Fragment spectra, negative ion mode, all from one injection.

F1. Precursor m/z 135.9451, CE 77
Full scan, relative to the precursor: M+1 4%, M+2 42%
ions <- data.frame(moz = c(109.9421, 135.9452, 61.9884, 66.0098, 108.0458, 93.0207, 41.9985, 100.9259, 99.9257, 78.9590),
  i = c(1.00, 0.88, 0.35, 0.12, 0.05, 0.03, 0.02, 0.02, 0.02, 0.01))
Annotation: Likely inorganic or metal-containing ion. It comes off at 195 s.

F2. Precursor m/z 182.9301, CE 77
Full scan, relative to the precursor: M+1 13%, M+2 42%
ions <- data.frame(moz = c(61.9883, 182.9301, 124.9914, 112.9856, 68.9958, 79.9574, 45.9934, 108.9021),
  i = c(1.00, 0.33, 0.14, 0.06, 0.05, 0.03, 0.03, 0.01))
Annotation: Likely inorganic or metal-containing ion. A better scan would help confirm this. It comes off at 196 s.

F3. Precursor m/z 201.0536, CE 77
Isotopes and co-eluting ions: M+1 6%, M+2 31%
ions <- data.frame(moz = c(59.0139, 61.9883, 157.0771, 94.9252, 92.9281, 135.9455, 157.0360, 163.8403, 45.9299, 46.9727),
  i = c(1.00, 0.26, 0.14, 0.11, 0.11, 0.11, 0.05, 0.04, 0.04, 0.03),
  annotation = c("C2H3O2-", NA, NA, NA, NA, NA, NA, NA, NA, NA))
Annotation: Ion formula probably C6H14ClO5-. Another ion of the same compound would help confirm this. It comes off at 196 s.

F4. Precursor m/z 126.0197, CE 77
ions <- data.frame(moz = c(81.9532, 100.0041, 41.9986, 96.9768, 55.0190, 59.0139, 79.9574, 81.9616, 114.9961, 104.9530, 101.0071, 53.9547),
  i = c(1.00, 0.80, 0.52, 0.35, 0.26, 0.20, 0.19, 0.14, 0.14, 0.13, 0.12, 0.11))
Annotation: Ion C5H4NO3-, likely [M-H]- of C5H5NO3; structure open. Much of the strong signal is not assigned to this ion. The spectrum may be mixed. It comes off at 197 s.

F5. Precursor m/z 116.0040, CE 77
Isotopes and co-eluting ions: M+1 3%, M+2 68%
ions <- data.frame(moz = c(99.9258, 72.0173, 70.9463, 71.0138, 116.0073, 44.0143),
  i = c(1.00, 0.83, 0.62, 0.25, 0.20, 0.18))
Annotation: Precursor loses C2H7N to 70.9463. It comes off at 199 s.

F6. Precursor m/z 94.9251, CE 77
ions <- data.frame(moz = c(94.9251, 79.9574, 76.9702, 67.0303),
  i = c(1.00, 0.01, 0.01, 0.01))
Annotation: Likely inorganic or metal-containing ion. A better scan would help confirm this. It comes off at 199 s.

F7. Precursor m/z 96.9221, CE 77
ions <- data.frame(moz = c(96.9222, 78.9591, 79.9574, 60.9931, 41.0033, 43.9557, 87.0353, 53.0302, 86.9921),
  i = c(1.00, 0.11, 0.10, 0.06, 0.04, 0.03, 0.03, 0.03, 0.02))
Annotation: Likely inorganic or metal-containing ion. The spectrum may be mixed. It comes off at 199 s.

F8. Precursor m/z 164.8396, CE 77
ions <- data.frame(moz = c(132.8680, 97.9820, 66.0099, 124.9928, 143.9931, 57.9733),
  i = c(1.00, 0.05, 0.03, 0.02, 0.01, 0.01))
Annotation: Likely inorganic or metal-containing ion. The spectrum may be mixed. It comes off at 200 s.

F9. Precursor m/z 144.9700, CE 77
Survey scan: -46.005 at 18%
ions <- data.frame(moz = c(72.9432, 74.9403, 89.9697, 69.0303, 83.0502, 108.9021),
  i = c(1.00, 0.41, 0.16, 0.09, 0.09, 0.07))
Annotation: Likely inorganic or metal-containing ion. It comes off at 202 s.

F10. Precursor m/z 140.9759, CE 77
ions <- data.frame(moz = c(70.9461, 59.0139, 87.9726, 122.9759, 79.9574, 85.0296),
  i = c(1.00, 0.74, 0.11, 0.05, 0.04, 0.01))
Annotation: Likely inorganic or metal-containing ion. A better scan would help confirm this. It comes off at 204 s.

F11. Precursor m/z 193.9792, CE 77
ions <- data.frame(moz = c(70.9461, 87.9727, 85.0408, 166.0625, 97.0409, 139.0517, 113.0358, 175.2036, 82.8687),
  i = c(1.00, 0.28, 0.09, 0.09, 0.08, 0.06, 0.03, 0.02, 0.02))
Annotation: Not annotated. It comes off at 205 s.

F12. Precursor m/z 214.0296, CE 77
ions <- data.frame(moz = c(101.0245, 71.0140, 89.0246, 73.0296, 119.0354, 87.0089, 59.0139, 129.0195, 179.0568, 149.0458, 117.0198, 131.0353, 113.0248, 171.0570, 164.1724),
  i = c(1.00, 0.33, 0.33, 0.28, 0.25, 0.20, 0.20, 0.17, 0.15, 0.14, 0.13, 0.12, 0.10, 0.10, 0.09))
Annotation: By mass alone: 113.0248 C5H5O3-, 101.0245 C4H5O3-, 87.0089 C3H3O3-, 73.0296 C3H5O2-, 71.0140 C3H3O2-, 59.0139 C2H3O2-. The spectrum may be mixed. It comes off at 205 s.

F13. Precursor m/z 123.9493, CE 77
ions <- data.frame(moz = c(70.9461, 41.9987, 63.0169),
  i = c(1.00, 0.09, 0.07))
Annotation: Likely inorganic or metal-containing ion. A better scan would help confirm this. It comes off at 205 s.

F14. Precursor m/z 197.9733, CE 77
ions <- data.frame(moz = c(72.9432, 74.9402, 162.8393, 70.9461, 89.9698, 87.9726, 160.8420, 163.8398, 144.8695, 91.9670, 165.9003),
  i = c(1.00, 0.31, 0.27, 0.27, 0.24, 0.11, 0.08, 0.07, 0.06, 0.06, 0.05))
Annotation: Likely inorganic or metal-containing ion. It comes off at 206 s.

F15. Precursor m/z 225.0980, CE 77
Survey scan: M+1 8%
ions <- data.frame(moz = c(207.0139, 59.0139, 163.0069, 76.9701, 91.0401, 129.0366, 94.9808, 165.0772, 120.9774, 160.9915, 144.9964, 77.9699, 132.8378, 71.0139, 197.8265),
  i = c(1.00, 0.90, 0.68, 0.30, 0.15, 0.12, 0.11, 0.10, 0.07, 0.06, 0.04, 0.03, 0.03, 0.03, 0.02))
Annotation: Ion C8H17O7-, likely [M+CH3COO]- of C6H14O5; structure open. Much of the strong signal is not assigned to this ion. It comes off at 208 s.

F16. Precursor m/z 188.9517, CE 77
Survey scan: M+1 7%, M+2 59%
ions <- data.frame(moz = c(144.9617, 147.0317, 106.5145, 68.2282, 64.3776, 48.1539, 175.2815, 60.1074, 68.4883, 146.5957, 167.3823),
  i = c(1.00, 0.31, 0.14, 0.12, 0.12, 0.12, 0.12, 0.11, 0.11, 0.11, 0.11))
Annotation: Ion C7H3Cl2O2-, likely [M-H]- of C7H4Cl2O2; structure open. Much of the strong signal is not assigned to this ion. It comes off at 208 s.

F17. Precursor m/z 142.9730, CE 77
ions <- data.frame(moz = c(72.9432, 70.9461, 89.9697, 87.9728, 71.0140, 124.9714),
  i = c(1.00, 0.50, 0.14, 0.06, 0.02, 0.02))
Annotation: Likely inorganic or metal-containing ion. It comes off at 209 s.

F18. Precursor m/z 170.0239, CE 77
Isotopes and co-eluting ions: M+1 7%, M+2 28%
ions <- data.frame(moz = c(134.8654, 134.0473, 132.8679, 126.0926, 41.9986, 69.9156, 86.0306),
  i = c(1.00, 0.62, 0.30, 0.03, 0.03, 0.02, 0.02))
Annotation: Ion C5H5ClN5-, likely [M+Cl]- of C5H5N5; structure open. Much of the strong signal is not assigned to this ion. It comes off at 209 s.

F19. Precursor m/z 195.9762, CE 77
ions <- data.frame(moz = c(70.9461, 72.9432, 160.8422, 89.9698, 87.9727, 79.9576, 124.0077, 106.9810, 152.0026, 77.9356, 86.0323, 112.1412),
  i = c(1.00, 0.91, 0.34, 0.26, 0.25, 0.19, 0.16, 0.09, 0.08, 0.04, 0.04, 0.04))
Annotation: Likely inorganic or metal-containing ion. It comes off at 210 s.

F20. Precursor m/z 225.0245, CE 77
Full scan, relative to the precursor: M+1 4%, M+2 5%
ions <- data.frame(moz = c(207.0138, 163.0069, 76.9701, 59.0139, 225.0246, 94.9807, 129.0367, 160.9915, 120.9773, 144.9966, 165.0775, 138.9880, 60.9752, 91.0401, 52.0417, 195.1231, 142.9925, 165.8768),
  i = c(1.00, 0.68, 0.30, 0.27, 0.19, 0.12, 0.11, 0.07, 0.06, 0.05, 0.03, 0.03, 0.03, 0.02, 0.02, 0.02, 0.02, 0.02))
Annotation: Precursor loses H2O to 207.0138. By mass alone: 59.0139 C2H3O2-. It comes off at 210 s.

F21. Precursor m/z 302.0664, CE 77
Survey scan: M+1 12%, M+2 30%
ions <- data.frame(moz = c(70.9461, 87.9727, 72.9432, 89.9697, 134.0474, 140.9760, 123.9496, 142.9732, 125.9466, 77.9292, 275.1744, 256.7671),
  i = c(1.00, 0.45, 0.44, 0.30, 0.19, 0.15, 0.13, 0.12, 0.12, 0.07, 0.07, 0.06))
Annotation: Likely inorganic or metal-containing ion. It comes off at 211 s.

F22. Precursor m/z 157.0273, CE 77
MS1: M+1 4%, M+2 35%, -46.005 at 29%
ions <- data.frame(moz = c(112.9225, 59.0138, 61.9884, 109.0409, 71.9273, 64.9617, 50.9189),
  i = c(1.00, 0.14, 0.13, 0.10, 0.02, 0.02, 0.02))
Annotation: Likely inorganic or metal-containing ion. A better scan would help confirm this. It comes off at 212 s.

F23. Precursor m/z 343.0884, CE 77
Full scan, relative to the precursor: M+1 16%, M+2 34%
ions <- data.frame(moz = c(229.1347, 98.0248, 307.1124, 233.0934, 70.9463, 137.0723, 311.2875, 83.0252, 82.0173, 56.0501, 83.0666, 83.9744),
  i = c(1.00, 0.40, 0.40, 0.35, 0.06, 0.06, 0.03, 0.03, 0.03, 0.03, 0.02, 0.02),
  annotation = c("C14H17N2O-", "C4H4NO2-", "C15H19N2O3S- loss of HCl", "C12H13N2O3-", NA, "C7H9N2O-", NA, NA, NA, NA, NA, NA))
Annotation: Likely benzylpenilloic acid, CC1(C)SC(CNC(=O)Cc2ccccc2)NC1C(=O)O (C15H20N2O3S, [M+Cl]-). Another ion of the same compound would help confirm this. It comes off at 215 s.

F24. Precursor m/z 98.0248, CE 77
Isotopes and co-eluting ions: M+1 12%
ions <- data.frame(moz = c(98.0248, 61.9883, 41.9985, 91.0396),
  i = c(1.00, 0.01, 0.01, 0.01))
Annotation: Composition C4H4NO2-; not identified further. It comes off at 215 s.

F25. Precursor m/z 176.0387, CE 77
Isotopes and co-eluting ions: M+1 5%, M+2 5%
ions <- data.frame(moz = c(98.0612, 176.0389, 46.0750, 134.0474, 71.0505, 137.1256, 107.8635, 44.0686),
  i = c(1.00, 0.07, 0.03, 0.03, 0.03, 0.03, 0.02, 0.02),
  annotation = c("C5H8NO- loss of CH2O2S", "precursor", NA, NA, NA, NA, NA, NA))
Annotation: Ion C6H10NO3S-, likely [M-H]- of C6H11NO3S; structure open. It comes off at 215 s.

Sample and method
Organism or sample type: Mus musculus
Instrument: Thermo orbitrap exploris 240
Sample metadata: treatment: 13C-labelled BCAA (Leu, Ile, Val) tracer; time: 6 h; genotype: MBC knockout; material: differentiated brown adipocytes; Cell; chromatography: HILIC; ACQUITY UPLC BEH Amide (100 × 2.1mm, 1.7um)
Dataset: 13C BCAA tracing in differentiated brown adipocyte
Accession: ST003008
